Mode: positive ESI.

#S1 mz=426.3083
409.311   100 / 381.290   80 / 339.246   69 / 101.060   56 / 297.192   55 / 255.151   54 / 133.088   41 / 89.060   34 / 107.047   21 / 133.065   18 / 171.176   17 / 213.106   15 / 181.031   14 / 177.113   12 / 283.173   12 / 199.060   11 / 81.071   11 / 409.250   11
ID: Losses from the precursor: CH3NO to 381.290. Small ions: 171.176 C11H23O+, 89.060 C4H9O2+, 81.071 C6H9+. Often a marker: 89.060 (polyethylene glycol unit); isomers are possible. No confident formula. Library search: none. RT = 12.9 min

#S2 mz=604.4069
263.163   100 <C16H23O3+> / 177.127   63 <C12H17O+> / 207.101   52 <C12H15O3+> / 475.229   31 / 531.292   17 / 163.075   11 <C10H11O2+> / 87.044   10 <C4H7O2+> / 121.065   8 <C8H9O+> / 219.142   7 / 587.408   6 / 214.246   3 / 133.087   3 / 219.130   2 / 161.100   2
ID: Tentative composition C32H54N5O6+. The call may need more than this one scan. Confidence 0.63. RT = 12.8 min

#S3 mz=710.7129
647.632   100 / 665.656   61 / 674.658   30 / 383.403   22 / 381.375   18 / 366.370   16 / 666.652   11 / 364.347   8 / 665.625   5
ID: Losses from the precursor: C2H7N to 665.656. Tentative formulas, best first: C49H92NO+, score 0.24. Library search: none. RT = 12.7 min

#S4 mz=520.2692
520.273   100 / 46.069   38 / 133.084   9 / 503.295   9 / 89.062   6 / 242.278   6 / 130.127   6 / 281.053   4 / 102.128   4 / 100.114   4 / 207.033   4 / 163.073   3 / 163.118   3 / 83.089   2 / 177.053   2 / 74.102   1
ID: Small ions: 102.128 C6H16N+, 100.114 C6H14N+. No confident formula. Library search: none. RT = 12.8 min

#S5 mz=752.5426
563.507   100 <C36H67O4+ (loss of C3H12NO6P)> / 647.650   5 / 88.112   3
ID: C39H79NO10P+; most likely C39H75O10P as [M+NH4]+. No structure assigned. Confidence 0.82. RT = 12.7 min

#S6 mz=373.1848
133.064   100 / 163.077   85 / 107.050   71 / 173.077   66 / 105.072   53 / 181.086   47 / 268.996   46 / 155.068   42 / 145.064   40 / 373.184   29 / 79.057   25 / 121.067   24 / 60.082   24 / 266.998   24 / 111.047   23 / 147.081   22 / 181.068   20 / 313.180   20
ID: Small ions: 60.082 C3H10N+. No confident formula. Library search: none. RT = 12.7 min

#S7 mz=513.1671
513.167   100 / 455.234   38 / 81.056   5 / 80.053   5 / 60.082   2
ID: Tentative composition C29H30KO6+. Another ion of the same compound would help confirm this. RT = 12.8 min

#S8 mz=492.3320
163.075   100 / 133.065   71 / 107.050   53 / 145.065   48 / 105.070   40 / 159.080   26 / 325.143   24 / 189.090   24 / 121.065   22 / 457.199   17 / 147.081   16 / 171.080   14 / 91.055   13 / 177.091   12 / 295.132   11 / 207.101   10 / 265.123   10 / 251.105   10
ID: Small ions: 105.070 C8H9+. Tentative formulas, best first: C28H46NO6+, score 0.45. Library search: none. RT = 12.9 min

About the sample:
Source given for the study: unidentified soil organisms
Acquired on: TripleTOF 5600
Study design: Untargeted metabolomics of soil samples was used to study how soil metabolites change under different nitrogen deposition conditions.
Material: soil
Method: positive mode, TripleTOF 5600
Project: Nitrogen deposition soil samples
